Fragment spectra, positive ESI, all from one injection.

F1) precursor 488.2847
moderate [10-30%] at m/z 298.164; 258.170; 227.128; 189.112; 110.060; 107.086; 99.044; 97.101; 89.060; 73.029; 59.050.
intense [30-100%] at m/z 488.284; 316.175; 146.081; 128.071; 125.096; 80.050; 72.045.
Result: Best ion formula, uncertain: C24H42NO9+. Another ion of the same compound would help confirm this. tR 3.3 min.
Peaks:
  488.284: precursor
  316.175: C15H26NO6+
  298.164: C15H24NO5+
  258.170: C13H24NO4+
  227.128: C12H19O4+
  189.112: C9H17O4+
  146.081: C6H12NO3+
  128.071: C6H10NO2+
  125.096: C8H13O+
  110.060: C6H8NO+
  107.086: C8H11+
  99.044: C5H7O2+
  97.101: C7H13+
  89.060: C4H9O2+
  80.050: C5H6N+
  73.029: C3H5O2+
  72.045: C3H6NO+
  59.050: C3H7O+

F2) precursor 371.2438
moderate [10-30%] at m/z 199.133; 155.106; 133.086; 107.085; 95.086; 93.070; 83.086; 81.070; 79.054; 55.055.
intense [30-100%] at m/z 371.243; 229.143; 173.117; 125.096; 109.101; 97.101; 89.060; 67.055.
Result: Best ion formula, uncertain: C20H35O6+. This scan alone may not settle the call. tR 3.3 min.
Peaks:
  371.243: precursor
  229.143: C12H21O4+
  199.133: C11H19O3+
  173.117: C9H17O3+
  155.106: C9H15O2+
  133.086: C6H13O3+
  125.096: C8H13O+
  109.101: C8H13+
  107.085: C8H11+
  97.101: C7H13+
  95.086: C7H11+
  93.070: C7H9+
  89.060: C4H9O2+
  83.086: C6H11+
  81.070: C6H9+
  79.054: C6H7+
  67.055: C5H7+
  55.055: C4H7+

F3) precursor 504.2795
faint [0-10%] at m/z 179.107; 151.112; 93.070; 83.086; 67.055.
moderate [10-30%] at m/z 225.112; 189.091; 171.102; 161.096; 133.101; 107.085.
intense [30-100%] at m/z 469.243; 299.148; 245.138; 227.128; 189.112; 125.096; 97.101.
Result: Mass differences fit H2O + NH3 to 469.243. Formula candidates: C24H42NO10+ (100% of fragment height). Top candidate: [M+NH4]+ of C24H38O10. If C24H42NO10+: fragments: 469.243 C24H37O9+, 299.148 C15H23O6+, 245.138 C12H21O5+, 227.128 C12H19O4+, 225.112 C12H17O4+, 189.112 C9H17O4+, 189.091 C12H13O2+, 179.107 C11H15O2+, 171.102 C9H15O3+, 161.096 C11H13O+, 151.112 C10H15O+, 133.101 C10H13+, 125.096 C8H13O+, 107.085 C8H11+, 97.101 C7H13+, 93.070 C7H9+, 83.086 C6H11+, 67.055 C5H7+. tR 3.3 min.

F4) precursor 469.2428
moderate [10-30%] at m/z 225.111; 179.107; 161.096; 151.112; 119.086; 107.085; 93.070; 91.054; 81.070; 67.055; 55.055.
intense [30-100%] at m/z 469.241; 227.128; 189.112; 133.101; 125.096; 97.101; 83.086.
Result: Best ion formula, uncertain: C22H38NaO9+. tR 3.3 min.
Peaks:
  469.241: precursor
  227.128: C12H19O4+
  225.111: C12H17O4+
  189.112: C9H17O4+
  179.107: C11H15O2+
  161.096: C11H13O+
  151.112: C10H15O+
  133.101: C10H13+
  125.096: C8H13O+
  119.086: C9H11+
  107.085: C8H11+
  97.101: C7H13+
  93.070: C7H9+
  91.054: C7H7+
  83.086: C6H11+
  81.070: C6H9+
  67.055: C5H7+
  55.055: C4H7+

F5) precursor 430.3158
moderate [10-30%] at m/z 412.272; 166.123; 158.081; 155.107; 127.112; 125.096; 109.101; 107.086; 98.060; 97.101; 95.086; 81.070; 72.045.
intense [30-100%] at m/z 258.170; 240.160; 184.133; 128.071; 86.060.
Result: Best ion formula, uncertain: C23H44NO6+. tR 3.3 min.
Peaks:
  258.170: C13H24NO4+
  240.160: C13H22NO3+
  184.133: C10H18NO2+
  166.123: C10H16NO+
  158.081: C7H12NO3+
  155.107: C9H15O2+
  128.071: C6H10NO2+
  127.112: C8H15O+
  125.096: C8H13O+
  109.101: C8H13+
  107.086: C8H11+
  98.060: C5H8NO+
  97.101: C7H13+
  95.086: C7H11+
  86.060: C4H8NO+
  81.070: C6H9+
  72.045: C3H6NO+

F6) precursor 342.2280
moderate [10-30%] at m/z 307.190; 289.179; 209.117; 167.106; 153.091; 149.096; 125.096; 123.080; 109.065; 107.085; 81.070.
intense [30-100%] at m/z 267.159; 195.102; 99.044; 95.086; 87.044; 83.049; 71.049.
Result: C18H32NO5+; most likely C18H28O5 as [M+NH4]+. No structure assigned. This scan alone may not settle the call. tR 3.3 min.
Peaks:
  307.190: C18H27O4+
  289.179: C18H25O3+
  267.159: C15H23O4+
  209.117: C12H17O3+
  195.102: C11H15O3+
  167.106: C10H15O2+
  153.091: C9H13O2+
  149.096: C10H13O+
  125.096: C8H13O+
  123.080: C8H11O+
  109.065: C7H9O+
  107.085: C8H11+
  99.044: C5H7O2+
  95.086: C7H11+
  87.044: C4H7O2+
  83.049: C5H7O+
  81.070: C6H9+
  71.049: C4H7O+

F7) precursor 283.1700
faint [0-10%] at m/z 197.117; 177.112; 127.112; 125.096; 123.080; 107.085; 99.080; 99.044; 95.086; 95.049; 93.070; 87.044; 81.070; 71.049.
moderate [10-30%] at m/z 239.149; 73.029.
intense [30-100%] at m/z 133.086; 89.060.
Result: Small ions: 133.086 C6H13O3+, 99.080 C6H11O+, 99.044 C5H7O2+, 95.086 C7H11+, 89.060 C4H9O2+, 87.044 C4H7O2+, 73.029 C3H5O2+. Commonly read as 133.086 (polyethylene glycol unit), 89.060 (polyethylene glycol unit), though other structures fit. tR 3.3 min.

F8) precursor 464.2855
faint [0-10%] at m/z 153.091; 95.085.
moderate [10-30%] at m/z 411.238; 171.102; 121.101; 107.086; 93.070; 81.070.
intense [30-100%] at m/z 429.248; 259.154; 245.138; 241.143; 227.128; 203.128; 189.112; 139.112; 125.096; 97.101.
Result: Best ion formula, uncertain: C22H42NO9+. tR 3.3 min.
Peaks:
  429.248: C22H37O8+
  411.238: C22H35O7+
  259.154: C13H23O5+
  245.138: C12H21O5+
  241.143: C13H21O4+
  227.128: C12H19O4+
  203.128: C10H19O4+
  189.112: C9H17O4+
  171.102: C9H15O3+
  153.091: C9H13O2+
  139.112: C9H15O+
  125.096: C8H13O+
  121.101: C9H13+
  107.086: C8H11+
  97.101: C7H13+
  95.085: C7H11+
  93.070: C7H9+
  81.070: C6H9+

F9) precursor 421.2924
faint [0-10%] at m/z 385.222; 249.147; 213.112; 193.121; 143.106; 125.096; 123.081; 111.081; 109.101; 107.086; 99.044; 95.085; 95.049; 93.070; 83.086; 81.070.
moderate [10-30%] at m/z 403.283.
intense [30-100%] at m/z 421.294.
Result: Mass differences fit H2O to 403.283. Formula candidates: C25H41O5+ (83% of fragment height); C23H42NaO5+ (91% of fragment height). If C25H41O5+: fragments: 403.283 C25H39O4+, 213.112 C11H17O4+, 193.121 C12H17O2+, 143.106 C8H15O2+, 125.096 C8H13O+, 123.081 C8H11O+, 111.081 C7H11O+, 109.101 C8H13+, 107.086 C8H11+, 99.044 C5H7O2+, 95.085 C7H11+, 95.049 C6H7O+, 93.070 C7H9+, 83.086 C6H11+, 81.070 C6H9+. tR 3.3 min.

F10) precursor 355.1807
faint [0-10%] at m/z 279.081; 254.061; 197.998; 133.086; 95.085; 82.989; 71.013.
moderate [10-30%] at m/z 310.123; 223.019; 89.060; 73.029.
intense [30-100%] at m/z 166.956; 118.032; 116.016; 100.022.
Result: Mass differences fit C2H7N to 310.123. Small ions: 133.086 C6H13O3+, 89.060 C4H9O2+, 73.029 C3H5O2+, 71.013 C3H3O2+. tR 3.3 min.

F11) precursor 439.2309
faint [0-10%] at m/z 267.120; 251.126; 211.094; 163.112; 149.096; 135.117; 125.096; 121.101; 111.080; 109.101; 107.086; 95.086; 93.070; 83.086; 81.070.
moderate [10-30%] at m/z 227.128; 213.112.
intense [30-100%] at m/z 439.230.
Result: C21H36NaO8+; most likely C21H36O8 as [M+Na]+. No structure assigned. This scan alone may not settle the call. tR 3.3 min.
Peaks:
  439.230: precursor
  267.120: C12H20NaO5+
  251.126: C12H20NaO4+
  227.128: C12H19O4+
  213.112: C11H17O4+
  211.094: C9H16NaO4+
  163.112: C11H15O+
  149.096: C10H13O+
  135.117: C10H15+
  125.096: C8H13O+
  121.101: C9H13+
  111.080: C7H11O+
  109.101: C8H13+
  107.086: C8H11+
  95.086: C7H11+
  93.070: C7H9+
  83.086: C6H11+
  81.070: C6H9+

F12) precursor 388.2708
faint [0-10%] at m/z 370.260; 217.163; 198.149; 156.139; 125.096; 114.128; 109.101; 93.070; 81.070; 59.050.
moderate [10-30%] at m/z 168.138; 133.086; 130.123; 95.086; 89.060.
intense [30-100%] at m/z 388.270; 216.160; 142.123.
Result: Formula candidates: C20H38NO6+ (97% of fragment height). Top candidate: [M+H]+ of C20H37NO6. If C20H38NO6+: peaks explained: 370.260 C20H36NO5+, 216.160 C11H22NO3+, 198.149 C11H20NO2+, 168.138 C10H18NO+, 156.139 C9H18NO+, 142.123 C8H16NO+, 133.086 C6H13O3+, 130.123 C7H16NO+, 125.096 C8H13O+, 114.128 C7H16N+, 109.101 C8H13+, 95.086 C7H11+, 93.070 C7H9+, 89.060 C4H9O2+, 81.070 C6H9+, 59.050 C3H7O+. tR 3.3 min.

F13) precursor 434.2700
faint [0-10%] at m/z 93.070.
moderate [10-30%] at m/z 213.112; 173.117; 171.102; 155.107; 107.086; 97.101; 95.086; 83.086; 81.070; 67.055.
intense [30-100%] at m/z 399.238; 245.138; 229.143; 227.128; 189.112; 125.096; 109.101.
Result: Small ions: 173.117 C9H17O3+, 171.102 C9H15O3+, 155.107 C9H15O2+, 125.096 C8H13O+, 109.101 C8H13+, 107.086 C8H11+, 97.101 C7H13+, 95.086 C7H11+, 93.070 C7H9+, 83.086 C6H11+, 81.070 C6H9+, 67.055 C5H7+. tR 3.3 min.

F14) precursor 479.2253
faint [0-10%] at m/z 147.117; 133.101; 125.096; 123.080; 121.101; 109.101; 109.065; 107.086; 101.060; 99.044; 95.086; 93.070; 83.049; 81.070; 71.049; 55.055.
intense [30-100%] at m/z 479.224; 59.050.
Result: C23H36NaO9+; most likely C23H36O9 as [M+Na]+. No structure assigned. This scan alone may not settle the call. tR 3.4 min.
Peaks:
  479.224: precursor
  147.117: C11H15+
  133.101: C10H13+
  125.096: C8H13O+
  123.080: C8H11O+
  121.101: C9H13+
  109.101: C8H13+
  109.065: C7H9O+
  107.086: C8H11+
  101.060: C5H9O2+
  99.044: C5H7O2+
  95.086: C7H11+
  93.070: C7H9+
  83.049: C5H7O+
  81.070: C6H9+
  71.049: C4H7O+
  59.050: C3H7O+
  55.055: C4H7+

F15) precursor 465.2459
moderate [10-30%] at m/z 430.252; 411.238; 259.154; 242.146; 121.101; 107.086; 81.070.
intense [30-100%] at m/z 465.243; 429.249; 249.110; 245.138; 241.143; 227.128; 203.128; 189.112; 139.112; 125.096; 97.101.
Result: C23H38NaO8+; most likely C23H38O8 as [M+Na]+. No structure assigned. This scan alone may not settle the call. tR 3.4 min.
Peaks:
  465.243: precursor
  429.249: C22H37O8+
  411.238: C22H35O7+
  259.154: C13H23O5+
  249.110: C12H18NaO4+
  245.138: C12H21O5+
  241.143: C13H21O4+
  227.128: C12H19O4+
  203.128: C10H19O4+
  189.112: C9H17O4+
  139.112: C9H15O+
  125.096: C8H13O+
  121.101: C9H13+
  107.086: C8H11+
  97.101: C7H13+
  81.070: C6H9+

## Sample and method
Source given for the study: environmental samples
Mass spectrometer: Q Exactive
Preparation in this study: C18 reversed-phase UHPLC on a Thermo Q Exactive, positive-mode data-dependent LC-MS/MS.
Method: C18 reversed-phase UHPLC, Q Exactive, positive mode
Data set: EMP 500 Metabolomics
Tags: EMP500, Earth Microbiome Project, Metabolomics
